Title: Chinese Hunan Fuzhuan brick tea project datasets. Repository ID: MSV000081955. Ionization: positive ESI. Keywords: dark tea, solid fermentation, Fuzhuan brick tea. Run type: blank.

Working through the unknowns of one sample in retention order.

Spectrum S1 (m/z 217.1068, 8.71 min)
55.0546 / 25.6 C4H7+; 55.9346 / 3.8; 80.9479 / 10.6; 83.0492 / 35.7 C5H7O+; 87.0443 / 2.2; 89.0595 / 9.1 C4H9O2+; 90.9765 / 2.5; 99.0440 / 1.7; 101.0598 / 13.5 C5H9O2+; 111.0441 / 38.8 C6H7O2+; 113.0598 / 2.9 C6H9O2+; 113.9634 / 2.8; 128.9507 / 10.0; 129.0543 / 10.0 C6H9O3+; 130.0312 / 1.8; 146.9612 / 7.9; 147.0649 / 1.9; 155.0703 / 48.0 C8H11O3+; 173.0809 / 65.2 C8H13O4+; 199.0958 / 8.4 C10H15O4+; 217.1067 / 100.0 C10H17O5+ (precursor)
ID: Tentatively Lactone G (AA-DEG), O=C1CCCCC(=O)OCCOCCO1 (C10H16O5, [M+H]+).
Chance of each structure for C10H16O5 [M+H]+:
- 60% Lactone G (AA-DEG), O=C1CCCCC(=O)OCCOCCO1
- 40% other

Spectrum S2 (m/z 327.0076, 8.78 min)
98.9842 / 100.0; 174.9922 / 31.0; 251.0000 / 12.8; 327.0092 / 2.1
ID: Tentative composition C9H19Cl3O4P+.
Chance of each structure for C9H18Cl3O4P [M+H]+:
- 21% Tris(2-chloropropyl) phosphate, CC(Cl)COP(=O)(OCC(C)Cl)OCC(C)Cl
- 17% Tris(1-chloro-2-propyl)phosphate, CC(CCl)OP(=O)(OC(C)CCl)OC(C)CCl
- 6% bis(1-chloropropan-2-yl) 2-chloropropyl phosphate, CC(Cl)COP(=O)(OC(C)CCl)OC(C)CCl
- 4% 1-chloropropan-2-yl bis(2-chloropropyl) phosphate, CC(Cl)COP(=O)(OCC(C)Cl)OC(C)CCl
- 4% Tris(3-chloropropyl) phosphate, O=P(OCCCCl)(OCCCCl)OCCCCl
- 48% other

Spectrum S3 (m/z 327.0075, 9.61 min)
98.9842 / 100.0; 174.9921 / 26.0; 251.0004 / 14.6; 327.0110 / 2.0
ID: Tentative composition C9H19Cl3O4P+.
Chance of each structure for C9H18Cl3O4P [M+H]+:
- 21% Tris(2-chloropropyl) phosphate, CC(Cl)COP(=O)(OCC(C)Cl)OCC(C)Cl
- 17% Tris(1-chloro-2-propyl)phosphate, CC(CCl)OP(=O)(OC(C)CCl)OC(C)CCl
- 6% bis(1-chloropropan-2-yl) 2-chloropropyl phosphate, CC(Cl)COP(=O)(OC(C)CCl)OC(C)CCl
- 4% 1-chloropropan-2-yl bis(2-chloropropyl) phosphate, CC(Cl)COP(=O)(OCC(C)Cl)OC(C)CCl
- 4% Tris(3-chloropropyl) phosphate, O=P(OCCCCl)(OCCCCl)OCCCCl
- 48% other

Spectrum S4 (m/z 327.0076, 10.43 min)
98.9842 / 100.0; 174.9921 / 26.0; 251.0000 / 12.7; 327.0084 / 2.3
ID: Tentative composition C9H19Cl3O4P+.
Chance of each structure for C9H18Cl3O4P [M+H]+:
- 21% Tris(2-chloropropyl) phosphate, CC(Cl)COP(=O)(OCC(C)Cl)OCC(C)Cl
- 17% Tris(1-chloro-2-propyl)phosphate, CC(CCl)OP(=O)(OC(C)CCl)OC(C)CCl
- 6% bis(1-chloropropan-2-yl) 2-chloropropyl phosphate, CC(Cl)COP(=O)(OC(C)CCl)OC(C)CCl
- 4% 1-chloropropan-2-yl bis(2-chloropropyl) phosphate, CC(Cl)COP(=O)(OCC(C)Cl)OC(C)CCl
- 4% Tris(3-chloropropyl) phosphate, O=P(OCCCCl)(OCCCCl)OCCCCl
- 48% other

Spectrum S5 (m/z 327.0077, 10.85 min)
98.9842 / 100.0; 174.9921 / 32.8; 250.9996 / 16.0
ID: Tentative composition C9H19Cl3O4P+.
Chance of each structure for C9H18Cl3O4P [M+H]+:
- 21% Tris(2-chloropropyl) phosphate, CC(Cl)COP(=O)(OCC(C)Cl)OCC(C)Cl
- 17% Tris(1-chloro-2-propyl)phosphate, CC(CCl)OP(=O)(OC(C)CCl)OC(C)CCl
- 6% bis(1-chloropropan-2-yl) 2-chloropropyl phosphate, CC(Cl)COP(=O)(OC(C)CCl)OC(C)CCl
- 4% 1-chloropropan-2-yl bis(2-chloropropyl) phosphate, CC(Cl)COP(=O)(OCC(C)Cl)OC(C)CCl
- 4% Tris(3-chloropropyl) phosphate, O=P(OCCCCl)(OCCCCl)OCCCCl
- 48% other

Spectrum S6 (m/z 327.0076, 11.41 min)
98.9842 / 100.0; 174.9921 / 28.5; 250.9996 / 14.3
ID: Tentative composition C9H19Cl3O4P+.
Chance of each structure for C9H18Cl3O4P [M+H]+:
- 21% Tris(2-chloropropyl) phosphate, CC(Cl)COP(=O)(OCC(C)Cl)OCC(C)Cl
- 17% Tris(1-chloro-2-propyl)phosphate, CC(CCl)OP(=O)(OC(C)CCl)OC(C)CCl
- 6% bis(1-chloropropan-2-yl) 2-chloropropyl phosphate, CC(Cl)COP(=O)(OC(C)CCl)OC(C)CCl
- 4% 1-chloropropan-2-yl bis(2-chloropropyl) phosphate, CC(Cl)COP(=O)(OCC(C)Cl)OC(C)CCl
- 4% Tris(3-chloropropyl) phosphate, O=P(OCCCCl)(OCCCCl)OCCCCl
- 48% other

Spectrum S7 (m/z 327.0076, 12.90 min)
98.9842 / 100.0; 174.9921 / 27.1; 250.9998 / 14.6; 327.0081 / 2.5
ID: Tentative composition C9H19Cl3O4P+.
Chance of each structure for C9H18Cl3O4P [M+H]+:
- 21% Tris(2-chloropropyl) phosphate, CC(Cl)COP(=O)(OCC(C)Cl)OCC(C)Cl
- 17% Tris(1-chloro-2-propyl)phosphate, CC(CCl)OP(=O)(OC(C)CCl)OC(C)CCl
- 6% bis(1-chloropropan-2-yl) 2-chloropropyl phosphate, CC(Cl)COP(=O)(OC(C)CCl)OC(C)CCl
- 4% 1-chloropropan-2-yl bis(2-chloropropyl) phosphate, CC(Cl)COP(=O)(OCC(C)Cl)OC(C)CCl
- 4% Tris(3-chloropropyl) phosphate, O=P(OCCCCl)(OCCCCl)OCCCCl
- 48% other

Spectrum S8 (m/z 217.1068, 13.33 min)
55.0546 / 22.3 C4H7+; 55.9346 / 1.4; 59.0494 / 2.0; 62.9818 / 1.7; 80.9478 / 2.5; 83.0491 / 30.8 C5H7O+; 87.0439 / 2.2; 89.0231 / 1.4; 89.0598 / 9.1 C4H9O2+; 99.0439 / 1.6; 101.0598 / 9.0 C5H9O2+; 111.0441 / 40.1 C6H7O2+; 113.0597 / 6.3 C6H9O2+; 127.0750 / 2.7 C7H11O2+; 128.9505 / 8.1; 129.0545 / 9.8 C6H9O3+; 130.0317 / 1.3; 146.9611 / 7.0; 155.0701 / 39.5 C8H11O3+; 173.0808 / 61.9 C8H13O4+; 199.0969 / 7.7 C10H15O4+; 217.1068 / 100.0 C10H17O5+ (precursor)
ID: Tentatively Lactone G (AA-DEG), O=C1CCCCC(=O)OCCOCCO1 (C10H16O5, [M+H]+).
Chance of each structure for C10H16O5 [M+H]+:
- 60% Lactone G (AA-DEG), O=C1CCCCC(=O)OCCOCCO1
- 40% other

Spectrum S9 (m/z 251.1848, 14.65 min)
57.0338 / 8.6 C3H5O+; 59.0494 / 100.0 C3H7O+; 80.9480 / 3.2; 98.9841 / 18.4; 107.9669 / 3.5; 117.0910 / 31.5 C6H13O2+; 175.1324 / 6.4 C9H19O3+; 251.1844 / 8.3 C12H27O5+ (precursor)
ID: Tentatively Tetrapropylene glycol, CC(O)COC(C)COC(C)COC(C)CO or a related isomer (C12H26O5, [M+H]+).
Chance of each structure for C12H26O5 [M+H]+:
- 33% Tetrapropylene glycol, CC(O)COC(C)COC(C)COC(C)CO
- 7% CC(O)COCC(C)OC(C)COCC(C)O
- 6% 1-[2-[2-(2-hydroxypropoxy)propoxy]propoxy]propan-2-ol, CC(O)COCC(C)OCC(C)OCC(C)O
- 4% 3-[3-[3-(3-hydroxypropoxy)propoxy]propoxy]propan-1-ol, OCCCOCCCOCCCOCCCO
- 50% other

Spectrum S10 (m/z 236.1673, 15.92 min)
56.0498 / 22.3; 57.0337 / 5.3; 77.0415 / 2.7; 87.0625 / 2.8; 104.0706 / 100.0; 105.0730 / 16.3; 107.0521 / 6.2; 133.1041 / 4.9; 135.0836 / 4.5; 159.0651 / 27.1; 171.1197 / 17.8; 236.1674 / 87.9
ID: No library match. Tentative formulas, best first: C11H26NO2S+ (score 0.28, explains 72%). By mass alone: 104.0706 C4H10NO2+, 57.0337 C3H5O+, 56.0498 C3H6N+.

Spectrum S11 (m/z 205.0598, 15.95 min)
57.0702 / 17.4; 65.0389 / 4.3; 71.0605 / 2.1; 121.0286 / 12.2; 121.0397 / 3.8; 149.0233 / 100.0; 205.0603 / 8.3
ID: Ion formula C6H15NaO4P+; adduct and structure open. This ion alone may not settle the call. Some main peaks are unassigned, so the spectrum may be mixed.

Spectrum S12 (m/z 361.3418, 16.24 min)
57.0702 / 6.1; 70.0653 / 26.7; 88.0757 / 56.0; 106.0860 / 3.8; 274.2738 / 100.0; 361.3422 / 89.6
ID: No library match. Tentative formulas, best first: C20H45N2O3+ (score 0.50, explains 100%). By mass alone: 88.0757 C4H10NO+, 70.0653 C4H8N+, 57.0702 C4H9+.

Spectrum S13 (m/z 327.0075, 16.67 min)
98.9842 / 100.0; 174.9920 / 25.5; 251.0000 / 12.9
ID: Tentative composition C9H19Cl3O4P+.
Chance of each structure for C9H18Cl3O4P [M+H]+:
- 19% Tris(2-chloropropyl) phosphate, CC(Cl)COP(=O)(OCC(C)Cl)OCC(C)Cl
- 17% Tris(1-chloro-2-propyl)phosphate, CC(CCl)OP(=O)(OC(C)CCl)OC(C)CCl
- 6% bis(1-chloropropan-2-yl) 2-chloropropyl phosphate, CC(Cl)COP(=O)(OC(C)CCl)OC(C)CCl
- 4% 1-chloropropan-2-yl bis(2-chloropropyl) phosphate, CC(Cl)COP(=O)(OCC(C)Cl)OC(C)CCl
- 4% Tris(3-chloropropyl) phosphate, O=P(OCCCCl)(OCCCCl)OCCCCl
- 50% other

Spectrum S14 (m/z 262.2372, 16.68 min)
56.0499 / 4.0 C3H6N+; 56.0520 / 0.6; 57.0702 / 3.8 C4H9+; 58.0653 / 1.0 C3H8N+; 74.0600 / 2.2 C3H8NO+; 88.0757 / 18.0 C4H10NO+; 118.0859 / 2.1 C5H12NO2+; 122.0809 / 2.0 C4H12NO3+; 214.2167 / 11.4 C13H28NO+; 246.1133 / 1.1; 262.2375 / 100.0 C14H32NO3+ (precursor)
ID: Tentatively N,N-bis(2-hydroxyethyl)decan-1-amine oxide, CCCCCCCCCC[N+]([O-])(CCO)CCO or a related isomer (C14H31NO3, [M+H]+).
Chance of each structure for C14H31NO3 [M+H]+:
- 63% N,N-bis(2-hydroxyethyl)decan-1-amine oxide, CCCCCCCCCC[N+]([O-])(CCO)CCO
- 37% other

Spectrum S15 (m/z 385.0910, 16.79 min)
103.0174 / 1.8; 149.0232 / 58.1 C8H5O3+; 193.0491 / 24.4 C10H9O4+; 385.0914 / 100.0 C20H17O8+ (precursor)
ID: Tentatively O=C1OCCOC(=O)c2ccc(cc2)C(=O)OCCOC(=O)c2ccc1cc2 or a related isomer (C20H16O8, [M+H]+). This scan alone may not settle the call.
Chance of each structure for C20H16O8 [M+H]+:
- 36% O=C1OCCOC(=O)c2ccc(cc2)C(=O)OCCOC(=O)c2ccc1cc2
- 7% O=C1OCCOC(=O)c2cccc(c2)C(=O)OCCOC(=O)c2cccc1c2
- 3% O=C1OCCOC(=O)c2ccccc2C(=O)OCCOC(=O)c2ccccc21
- 54% other
